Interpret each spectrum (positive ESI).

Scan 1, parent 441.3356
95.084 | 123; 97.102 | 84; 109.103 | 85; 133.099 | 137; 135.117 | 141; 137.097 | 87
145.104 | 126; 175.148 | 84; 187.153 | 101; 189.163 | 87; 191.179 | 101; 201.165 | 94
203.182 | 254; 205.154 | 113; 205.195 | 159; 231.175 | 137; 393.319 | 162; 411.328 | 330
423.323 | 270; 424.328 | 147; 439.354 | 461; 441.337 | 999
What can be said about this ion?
Best ion formula, uncertain: C29H45O3+. Elutes at 7.0 min.

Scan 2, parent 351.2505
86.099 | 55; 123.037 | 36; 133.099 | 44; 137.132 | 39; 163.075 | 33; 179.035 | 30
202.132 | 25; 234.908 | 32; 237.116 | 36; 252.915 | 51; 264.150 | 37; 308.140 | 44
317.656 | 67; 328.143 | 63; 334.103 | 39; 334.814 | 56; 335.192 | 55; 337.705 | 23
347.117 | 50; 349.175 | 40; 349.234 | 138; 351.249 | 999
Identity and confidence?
Ion formula C19H36NaO4+; adduct and structure open. Another ion of the same compound would help confirm this. Elutes at 7.0 min.

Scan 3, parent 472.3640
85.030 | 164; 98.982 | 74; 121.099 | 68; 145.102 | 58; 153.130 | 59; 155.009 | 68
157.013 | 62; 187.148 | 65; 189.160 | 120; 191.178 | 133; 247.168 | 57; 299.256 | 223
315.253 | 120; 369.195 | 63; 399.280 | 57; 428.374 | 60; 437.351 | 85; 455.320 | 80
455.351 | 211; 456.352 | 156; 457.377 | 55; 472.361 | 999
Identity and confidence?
Neutral losses: CO2 to 428.374. Fragments with one fitting formula: 145.102 C11H13+, 85.030 C4H5O2+. No formula scored well. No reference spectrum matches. Elutes at 7.1 min.

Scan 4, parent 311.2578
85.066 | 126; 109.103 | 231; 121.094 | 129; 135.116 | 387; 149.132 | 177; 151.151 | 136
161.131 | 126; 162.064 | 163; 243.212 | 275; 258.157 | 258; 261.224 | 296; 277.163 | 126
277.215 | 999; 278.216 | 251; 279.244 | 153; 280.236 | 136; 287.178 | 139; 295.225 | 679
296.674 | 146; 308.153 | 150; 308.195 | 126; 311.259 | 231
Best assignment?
Best ion formula, uncertain: C19H35O3+. Some main peaks are unassigned, so the spectrum may be mixed. Elutes at 7.1 min.

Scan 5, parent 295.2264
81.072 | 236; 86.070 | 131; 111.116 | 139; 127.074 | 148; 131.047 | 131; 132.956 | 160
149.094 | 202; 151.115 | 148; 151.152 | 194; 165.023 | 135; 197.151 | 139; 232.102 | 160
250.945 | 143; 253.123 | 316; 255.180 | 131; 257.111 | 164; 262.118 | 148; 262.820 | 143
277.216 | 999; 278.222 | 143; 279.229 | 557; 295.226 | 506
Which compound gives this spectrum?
Best ion formula, uncertain: C18H31O3+. Some main peaks are unassigned, so the spectrum may be mixed. Elutes at 7.1 min.

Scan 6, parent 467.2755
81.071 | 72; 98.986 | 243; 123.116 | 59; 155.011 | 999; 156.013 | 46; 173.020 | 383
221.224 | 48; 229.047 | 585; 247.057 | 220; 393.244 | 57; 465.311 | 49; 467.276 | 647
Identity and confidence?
A weak lead: LPG O-16:2, C22H43O8P, [M+H]+. Confidence 0.63. Elutes at 7.1 min.
Annotated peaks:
- 81.071: C6H9+
- 123.116: C9H15+
- 155.011: C3H8O5P+
- 173.020: C3H10O6P+
- 229.047: C6H14O7P+
- 247.057: C6H16O8P+
- 467.276: precursor

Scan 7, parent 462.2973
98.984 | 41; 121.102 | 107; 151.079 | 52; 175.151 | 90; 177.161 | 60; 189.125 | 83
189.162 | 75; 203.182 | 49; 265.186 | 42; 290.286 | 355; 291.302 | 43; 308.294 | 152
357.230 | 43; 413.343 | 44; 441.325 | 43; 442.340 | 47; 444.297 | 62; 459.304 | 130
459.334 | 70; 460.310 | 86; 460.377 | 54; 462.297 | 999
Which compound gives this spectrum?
Best ion formula, uncertain: C23H45NO6P+. This scan alone may not settle the call. Elutes at 7.1 min.

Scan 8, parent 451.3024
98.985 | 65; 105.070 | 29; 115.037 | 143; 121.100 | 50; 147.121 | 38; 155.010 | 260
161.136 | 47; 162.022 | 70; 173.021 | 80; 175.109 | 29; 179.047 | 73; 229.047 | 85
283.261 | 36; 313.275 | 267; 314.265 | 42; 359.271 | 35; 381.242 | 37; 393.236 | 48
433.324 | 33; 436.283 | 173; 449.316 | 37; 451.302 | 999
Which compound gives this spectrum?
Fragments with one fitting formula: 105.070 C8H9+. No formula scored well. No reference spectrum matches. Elutes at 7.2 min.

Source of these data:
Species: Mus musculus
Instrument: Bruker impact HD (Q-TOF)
Material: cecum
Time: embryonic day 17.5
Project: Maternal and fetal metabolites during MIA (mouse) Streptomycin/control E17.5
